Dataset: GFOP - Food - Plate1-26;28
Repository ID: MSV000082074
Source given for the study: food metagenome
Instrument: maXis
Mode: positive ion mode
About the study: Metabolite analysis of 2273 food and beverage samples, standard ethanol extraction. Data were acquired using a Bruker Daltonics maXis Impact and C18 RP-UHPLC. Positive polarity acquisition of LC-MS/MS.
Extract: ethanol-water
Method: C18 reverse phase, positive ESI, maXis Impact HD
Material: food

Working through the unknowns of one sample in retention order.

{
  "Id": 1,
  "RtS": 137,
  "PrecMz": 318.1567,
  "msms": [[144.044, 100, "C9H6NO+"], [175.120, 18, "C6H15N4O2+"], [145.048, 12], [318.157, 7, "C15H20N5O3+ (precursor)"], [158.093, 6, "C6H12N3O2+"], [116.069, 4], [130.099, 4]]
}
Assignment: Tentatively N-(1H-indolyl-3-carbonyl)-arginine (2), N=C(N)NCCCC(NC(=O)c1c[nH]c2ccccc12)C(=O)O (C15H19N5O3, [M+H]+). Class: Carboxylic acids and derivatives. (p = 0.55).
Possible structures for C15H19N5O3 [M+H]+ (probability): 55% N-(1H-indolyl-3-carbonyl)-arginine (2), N=C(N)NCCCC(NC(=O)c1c[nH]c2ccccc12)C(=O)O; 45% other

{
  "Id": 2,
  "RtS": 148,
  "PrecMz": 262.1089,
  "msms": [[130.065, 100, "C9H8N+"], [131.071, 17], [189.055, 16, "C11H9O3+ loss of C3H7NO"], [131.050, 13, "C9H7O+"], [172.076, 11, "C11H10NO+ loss of C3H6O3"], [158.059, 7], [131.000, 5], [144.081, 5, "C10H10N+"], [118.067, 4], [156.083, 4], [168.077, 3], [120.080, 3], [132.080, 3]]
}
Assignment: Ion formula probably C14H16NO4+. May be an in-source fragment. (p = 0.77)

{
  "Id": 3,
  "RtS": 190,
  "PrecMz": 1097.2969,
  "msms": [[325.092, 100, "C15H17O8+"], [163.039, 96, "C9H7O3+"], [287.056, 84, "C15H11O6+"], [307.082, 27, "C15H15O7+"], [326.096, 15], [288.057, 12], [164.042, 10], [449.108, 8, "C21H21O11+"], [127.039, 6, "C6H7O3+"], [181.052, 4], [487.143, 4], [327.099, 4], [145.051, 4], [308.086, 3], [611.167, 3], [450.109, 2]]
}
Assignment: [M+H]+ of C48H56O29; a weak lead is O=C(C=Cc1ccc(O)c(O)c1)OC1C(OC2C(Oc3c(-c4ccc(O)cc4)oc4cc(OC5OC(CO)C(OC6OC(CO)C(O)C(O)C6O)C(O)C5O)cc(O)c4c3=O)OC(CO)C(O)C2O)OC(CO)C(O)C1O or something close to it. Class: Flavonoids. (p = 0.52)

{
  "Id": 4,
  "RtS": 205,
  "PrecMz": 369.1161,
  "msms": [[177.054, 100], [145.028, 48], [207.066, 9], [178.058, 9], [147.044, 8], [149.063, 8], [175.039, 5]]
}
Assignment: No confident formula. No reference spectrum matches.

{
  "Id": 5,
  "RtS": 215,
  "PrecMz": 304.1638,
  "msms": [[120.081, 100, "C8H10N+"], [255.111, 54], [272.135, 24], [86.097, 18, "C5H12N+"], [301.166, 14], [169.111, 12], [186.134, 11], [121.085, 10], [152.085, 10], [103.055, 8, "C8H7+"], [124.087, 8, "C6H10N3+"], [131.051, 7], [153.067, 7], [143.117, 6], [166.089, 6], [133.062, 6], [242.124, 5], [88.041, 5], [195.078, 5], [196.060, 5], [213.096, 5], [70.069, 5], [115.087, 5, "C5H11N2O+"]]
}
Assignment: Ion formula probably C14H23N3NaO3+. This ion alone may not settle the call. (p = 0.66)

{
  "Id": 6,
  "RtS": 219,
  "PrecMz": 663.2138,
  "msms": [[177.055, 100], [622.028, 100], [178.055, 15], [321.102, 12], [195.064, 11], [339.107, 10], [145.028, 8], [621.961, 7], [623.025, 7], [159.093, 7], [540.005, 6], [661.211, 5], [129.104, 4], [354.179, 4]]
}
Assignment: [M+H-H2O]+ of C28H40O19; a weak lead is COc1cc(C=CC(=O)OCC2OC(OC3(CO)OC(CO)C(O)C3O)C(O)C(OC3OC(CO)C(O)C(O)C3O)C2O)ccc1O or something close to it.

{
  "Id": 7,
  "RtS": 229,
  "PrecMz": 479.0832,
  "msms": [[303.049, 100, "C15H11O7+"], [304.053, 20], [177.054, 18], [129.102, 5], [220.096, 4], [314.139, 4], [467.213, 4], [322.211, 4], [305.056, 3], [159.024, 3], [136.077, 3], [145.029, 3]]
}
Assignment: [M+H]+ of C21H18O13; a weak lead is Quercetin-3-O-glucuronide, O=C(O)C1OC(Oc2c(-c3ccc(O)c(O)c3)oc3cc(O)cc(O)c3c2=O)C(O)C(O)C1O or something close to it. Class: Flavonoids. A better scan would help confirm this. (p = 0.54)

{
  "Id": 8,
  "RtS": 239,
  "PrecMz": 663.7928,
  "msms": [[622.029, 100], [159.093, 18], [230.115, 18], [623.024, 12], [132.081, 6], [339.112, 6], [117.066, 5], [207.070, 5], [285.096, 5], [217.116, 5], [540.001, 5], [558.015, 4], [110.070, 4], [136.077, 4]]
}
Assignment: Small ions: 132.081 C9H10N+, 117.066 C4H9N2O2+. No confident formula. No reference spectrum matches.

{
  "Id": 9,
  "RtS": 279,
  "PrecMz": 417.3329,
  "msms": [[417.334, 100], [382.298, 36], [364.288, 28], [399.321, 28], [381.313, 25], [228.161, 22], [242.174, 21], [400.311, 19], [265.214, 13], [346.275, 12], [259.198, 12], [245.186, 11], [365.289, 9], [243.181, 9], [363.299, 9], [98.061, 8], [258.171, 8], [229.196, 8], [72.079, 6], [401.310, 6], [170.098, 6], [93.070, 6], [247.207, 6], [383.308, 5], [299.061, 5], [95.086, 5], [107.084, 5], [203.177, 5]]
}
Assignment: Ion formula probably C22H45N2O5+.

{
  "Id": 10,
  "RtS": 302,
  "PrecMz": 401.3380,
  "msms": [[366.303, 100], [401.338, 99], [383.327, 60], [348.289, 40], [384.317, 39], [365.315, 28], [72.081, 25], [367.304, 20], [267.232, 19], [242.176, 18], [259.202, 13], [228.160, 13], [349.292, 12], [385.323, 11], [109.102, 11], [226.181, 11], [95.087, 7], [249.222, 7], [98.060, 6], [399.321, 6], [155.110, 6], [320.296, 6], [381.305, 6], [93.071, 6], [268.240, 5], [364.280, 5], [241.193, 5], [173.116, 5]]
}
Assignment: C22H45N2O4+; most likely C22H44N2O4 as [M+H]+. No structure assigned.

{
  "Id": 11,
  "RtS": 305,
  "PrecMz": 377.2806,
  "msms": [[342.243, 100, "C22H32NO2+ loss of H2O + NH3"], [359.270, 97, "C22H35N2O2+ loss of H2O"], [147.081, 46, "C10H11O+"], [243.175, 46, "C17H23O+"], [201.091, 41, "C13H13O2+"], [271.168, 38], [121.102, 38, "C9H13+"], [215.108, 36], [187.111, 29, "C13H15O+"], [173.097, 29, "C12H13O+"], [163.076, 27, "C10H11O2+"], [169.102, 26, "C13H13+"], [225.163, 24], [159.081, 24, "C11H11O+"], [93.071, 22, "C7H9+"], [253.159, 22], [203.106, 21, "C13H15O2+"], [145.065, 21, "C10H9O+"], [151.076, 20, "C9H11O2+"], [183.116, 19, "C14H15+"], [343.246, 19], [175.074, 18], [161.095, 18, "C11H13O+"], [135.080, 18], [155.086, 17, "C12H11+"], [107.086, 17, "C8H11+"], [360.272, 17], [189.091, 16, "C12H13O2+"]]
}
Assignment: C22H37N2O3+; most likely C22H36N2O3 as [M+H]+. No structure assigned. (p = 0.71)

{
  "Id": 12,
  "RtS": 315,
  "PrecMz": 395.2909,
  "msms": [[377.281, 100, "C22H37N2O3+ loss of H2O"], [330.243, 95, "C21H32NO2+ loss of CH7NO2"], [359.269, 92, "C22H35N2O2+ loss of 2 H2O"], [245.191, 58, "C17H25O+"], [147.081, 54, "C10H11O+"], [163.075, 52, "C10H11O2+"], [273.185, 49], [175.076, 44, "C11H11O2+"], [360.258, 43], [151.076, 35, "C9H11O2+"], [175.112, 29, "C12H15O+"], [161.096, 29, "C11H13O+"], [255.174, 26], [203.107, 25, "C13H15O2+"], [185.096, 24, "C13H13O+"], [227.180, 23], [171.118, 19], [331.247, 19], [135.081, 19, "C9H11O+"], [123.117, 18, "C9H15+"], [378.283, 17], [189.092, 17, "C12H13O2+"], [157.101, 16, "C12H13+"], [149.096, 15, "C10H13O+"], [143.086, 15, "C11H11+"], [199.113, 14, "C14H15O+"], [189.129, 14], [109.101, 14, "C8H13+"]]
}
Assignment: Ion formula probably C22H39N2O4+. A better scan would help confirm this. (p = 0.81)

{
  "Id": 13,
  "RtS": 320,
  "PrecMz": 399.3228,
  "msms": [[363.302, 100, "C22H39N2O2+ loss of 2 H2O"], [334.275, 51, "C21H36NO2+ loss of CH7NO2"], [364.289, 45], [381.313, 38, "C22H41N2O3+ loss of H2O"], [316.264, 34, "C21H34NO+ loss of CH9NO3"], [70.066, 22, "C4H8N+"], [95.086, 22, "C7H11+"], [231.213, 19], [133.099, 15], [335.277, 14], [121.102, 13, "C9H13+"], [88.075, 13, "C4H10NO+"], [135.118, 12, "C10H15+"], [109.102, 12, "C8H13+"], [81.070, 10, "C6H9+"], [161.132, 10], [149.135, 9], [119.085, 9, "C9H11+"], [365.289, 9], [126.092, 9, "C7H12NO+"], [168.101, 9], [317.268, 9], [163.148, 8, "C12H19+"], [217.197, 8], [147.117, 8, "C11H15+"], [379.297, 7], [232.171, 7], [346.275, 7, "C22H36NO2+ loss of 2 H2O + NH3"]]
}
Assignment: C22H43N2O4+; most likely C22H42N2O4 as [M+H]+. No structure assigned. (p = 0.75)

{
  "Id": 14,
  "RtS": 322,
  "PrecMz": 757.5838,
  "msms": [[379.296, 100, "C22H39N2O3+"], [361.285, 83, "C22H37N2O2+"], [362.288, 25], [380.299, 24], [344.261, 10], [273.186, 5, "C18H25O2+"], [345.264, 3], [363.295, 3], [290.212, 3], [381.301, 3], [184.075, 2]]
}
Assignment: Ion formula probably C44H77N4O6+. (p = 0.58)

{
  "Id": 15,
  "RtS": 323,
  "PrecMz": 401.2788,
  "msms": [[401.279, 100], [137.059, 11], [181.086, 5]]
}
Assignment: Ion formula probably C22H38N2NaO3+. This ion alone may not settle the call.
